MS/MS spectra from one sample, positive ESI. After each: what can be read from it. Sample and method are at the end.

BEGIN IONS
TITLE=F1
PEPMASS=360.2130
86.0965 55 C5H12N+
110.0711 11 C5H8N3+
120.0800 34
141.1017 22 C7H13N2O+
156.1011 26 C8H14NO2+
158.0985 29
183.1134 12
201.1224 100 C9H17N2O3+
203.1209 26
215.1385 34 C10H19N2O3+
END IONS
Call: [M+H]+ of C16H29N3O6; a weak lead is Asp-Leu-Ile, CCC(C)C(NC(=O)C(CC(C)C)NC(=O)C(N)CC(=O)O)C(=O)O or something close to it. Class: Polypeptides. Confidence 0.50. Elutes at 3.1 min.

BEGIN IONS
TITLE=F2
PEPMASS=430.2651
86.0961 100 C5H12N+
141.0648 40 C6H9N2O2+
159.0747 55 C6H11N2O3+
173.1272 42 C8H17N2O2+
187.0706 57 C7H11N2O4+
187.1436 59 C9H19N2O2+
197.1270 33 C10H17N2O2+
201.1228 63 C9H17N2O3+
215.1374 73 C10H19N2O3+
229.1522 50
END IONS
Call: Ion formula probably C19H36N5O6+. Confidence 0.55. Elutes at 3.1 min.

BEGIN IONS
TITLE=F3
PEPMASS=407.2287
86.0952 32 C5H12N+
110.0714 15 C5H8N3+
120.0798 100
129.1031 17
136.0752 18 C8H10NO+
177.1014 18 C10H13N2O+
186.0911 12 C12H12NO+
205.0955 15 C11H13N2O2+
230.1272 17 C13H16N3O+
231.1126 13 C13H15N2O2+
END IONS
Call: Ion C20H31N4O5+, likely [M+H]+ of C20H30N4O5; structure open. Confidence 0.77. Elutes at 3.1 min.
Structure candidates for C20H30N4O5 [M+H]+, most likely first: CC(C)CC(NC(=O)C(Cc1ccccc1)NC(=O)CNC(=O)C(C)N)C(=O)O 0.06 | Phe-Gln-Ile, CCC(C)C(NC(=O)C(CCC(N)=O)NC(=O)C(N)Cc1ccccc1)C(=O)O 0.04 | other 0.90

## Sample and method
Organism or sample type: Mus musculus
Acquired on: impact
Sample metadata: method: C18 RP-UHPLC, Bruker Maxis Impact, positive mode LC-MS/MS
